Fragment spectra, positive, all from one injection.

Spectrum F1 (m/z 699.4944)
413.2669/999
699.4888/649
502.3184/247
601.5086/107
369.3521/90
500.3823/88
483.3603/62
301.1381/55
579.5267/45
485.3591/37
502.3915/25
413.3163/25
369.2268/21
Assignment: Tentatively the lipid PA 34:0 (C37H73O8P, [M+Na]+). This ion alone may not settle the call. RT = 658 s.
Peak formulas, by exact mass: 699.4888: precursor | 483.3603: C28H52O4P+ | 413.2669: C19H42O7P+ | 369.3521: C27H45+

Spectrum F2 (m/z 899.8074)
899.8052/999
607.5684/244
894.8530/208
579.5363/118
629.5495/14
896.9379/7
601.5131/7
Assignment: Tentative composition C56H108NaO6+. RT = 665 s.
Peak formulas, by exact mass: 899.8052: precursor | 629.5495: C39H74NaO4+ | 607.5684: C39H75O4+ | 579.5363: C37H71O4+

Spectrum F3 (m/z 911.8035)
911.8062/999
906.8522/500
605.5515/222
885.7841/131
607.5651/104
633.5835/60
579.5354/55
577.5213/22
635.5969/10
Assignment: Ion formula C57H108NaO6+; adduct and structure open. Likely class: Glycerolipids. This ion alone may not settle the call. RT = 659 s.
Peak formulas, by exact mass: 911.8062: precursor | 885.7841: C55H106NaO6+ (loss of C2H2) | 633.5835: C41H77O4+ | 605.5515: C39H73O4+ | 579.5354: C37H71O4+ | 577.5213: C37H69O4+

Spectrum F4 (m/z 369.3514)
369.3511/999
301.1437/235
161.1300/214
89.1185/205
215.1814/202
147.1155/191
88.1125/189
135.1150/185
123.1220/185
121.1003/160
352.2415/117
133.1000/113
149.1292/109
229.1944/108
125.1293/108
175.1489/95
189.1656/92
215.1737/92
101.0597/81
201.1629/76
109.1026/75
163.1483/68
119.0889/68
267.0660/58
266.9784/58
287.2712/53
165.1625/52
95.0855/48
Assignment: Ion formula C27H45+; adduct and structure open. RT = 658 s

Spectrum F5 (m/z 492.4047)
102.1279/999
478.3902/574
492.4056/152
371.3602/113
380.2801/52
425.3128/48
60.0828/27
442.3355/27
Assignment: Tentative composition C30H54NO4+. RT = 664 s.
Peak formulas, by exact mass: 492.4056: precursor | 478.3902: C29H52NO4+ (loss of CH2) | 380.2801: C22H38NO4+ | 102.1279: C6H16N+

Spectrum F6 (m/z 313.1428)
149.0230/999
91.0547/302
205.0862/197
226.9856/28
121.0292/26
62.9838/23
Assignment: [M+H]+ of C19H20O4; probably Benzyl butyl phthalate, CCCCOC(=O)c1ccccc1C(=O)OCc1ccccc1 or a near isomer. Likely class: Benzene and substituted derivatives. RT = 661 s.
Structure candidates for C19H20O4 [M+H]+, most likely first: Benzyl butyl phthalate, CCCCOC(=O)c1ccccc1C(=O)OCc1ccccc1: 44% | not listed: 56%
Peak formulas, by exact mass: 205.0862: C12H13O3+ | 149.0230: C8H5O3+ | 91.0547: C7H7+

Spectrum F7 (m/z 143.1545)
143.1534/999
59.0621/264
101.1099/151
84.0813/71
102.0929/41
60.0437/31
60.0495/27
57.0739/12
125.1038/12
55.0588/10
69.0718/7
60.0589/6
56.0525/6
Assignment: Tentative composition C8H19N2+. This ion alone may not settle the call. RT = 663 s

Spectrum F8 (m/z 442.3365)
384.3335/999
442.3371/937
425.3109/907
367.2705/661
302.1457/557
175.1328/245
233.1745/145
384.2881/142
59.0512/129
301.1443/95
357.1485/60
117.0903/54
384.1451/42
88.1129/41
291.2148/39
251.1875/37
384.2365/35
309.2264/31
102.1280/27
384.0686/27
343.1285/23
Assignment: Ion C21H48NO8+, likely [M+NH4]+ of C21H44O8; structure open. RT = 684 s

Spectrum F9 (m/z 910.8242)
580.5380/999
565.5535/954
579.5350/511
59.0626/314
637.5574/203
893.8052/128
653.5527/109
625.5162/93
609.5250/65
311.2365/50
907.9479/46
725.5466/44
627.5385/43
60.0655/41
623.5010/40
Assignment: Ion formula C59H108NO5+; adduct and structure open. RT = 650 s.
Peak formulas, by exact mass: 653.5527: C43H73O4+ | 637.5574: C43H73O3+ | 625.5162: C41H69O4+ | 609.5250: C41H69O3+ | 579.5350: C37H71O4+ | 565.5535: C37H73O3+ | 311.2365: C22H31O+

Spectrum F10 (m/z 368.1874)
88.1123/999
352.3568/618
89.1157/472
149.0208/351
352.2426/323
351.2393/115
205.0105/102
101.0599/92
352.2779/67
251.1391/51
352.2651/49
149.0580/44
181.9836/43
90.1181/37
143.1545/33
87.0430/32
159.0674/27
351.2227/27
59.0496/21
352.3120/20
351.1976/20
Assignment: Fragments with one fitting formula: 101.0599 C5H9O2+, 88.1123 C5H14N+. RT = 664 s

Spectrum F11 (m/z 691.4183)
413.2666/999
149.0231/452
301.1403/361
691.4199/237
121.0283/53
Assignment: Tentative composition C40H60NaO8+. This scan alone may not settle the call. RT = 681 s.
Peak formulas, by exact mass: 691.4199: precursor | 301.1403: C16H22NaO4+ | 149.0231: C8H5O3+ | 121.0283: C7H5O2+

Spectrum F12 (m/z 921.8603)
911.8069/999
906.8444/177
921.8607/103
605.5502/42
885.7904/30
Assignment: Ion formula C57H113N2O6+; adduct and structure open. This ion alone may not settle the call. Much of the strong signal is not assigned to this ion. RT = 660 s

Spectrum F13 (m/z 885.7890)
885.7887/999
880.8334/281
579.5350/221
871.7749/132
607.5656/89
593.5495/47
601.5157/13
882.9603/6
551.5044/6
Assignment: Ion formula C55H106NaO6+; adduct and structure open. Likely class: Glycerolipids. RT = 659 s.
Peak formulas, by exact mass: 885.7887: precursor | 871.7749: C54H104NaO6+ (loss of CH2) | 601.5157: C37H70NaO4+ | 579.5350: C37H71O4+

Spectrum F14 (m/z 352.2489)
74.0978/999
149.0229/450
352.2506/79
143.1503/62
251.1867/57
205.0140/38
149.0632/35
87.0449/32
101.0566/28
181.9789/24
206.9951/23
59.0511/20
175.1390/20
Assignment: Ion formula C20H34NO4+; adduct and structure open. This scan alone may not settle the call. RT = 663 s

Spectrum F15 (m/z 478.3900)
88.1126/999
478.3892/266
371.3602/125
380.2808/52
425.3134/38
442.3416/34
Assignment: Tentative composition C29H52NO4+. Likely class: Steroids and steroid derivatives. RT = 664 s.
Peak formulas, by exact mass: 478.3892: precursor | 380.2808: C22H38NO4+ (loss of C7H14) | 88.1126: C5H14N+

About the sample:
Sample origin: Mus musculus
Sample metadata: material: retinal tissue; method: QTOF positive mode; time: 1 year old; sex: female; genotype: ABCA1/ABCG1 double knockout, RPE specific (Tyrosinase Cre)
Project: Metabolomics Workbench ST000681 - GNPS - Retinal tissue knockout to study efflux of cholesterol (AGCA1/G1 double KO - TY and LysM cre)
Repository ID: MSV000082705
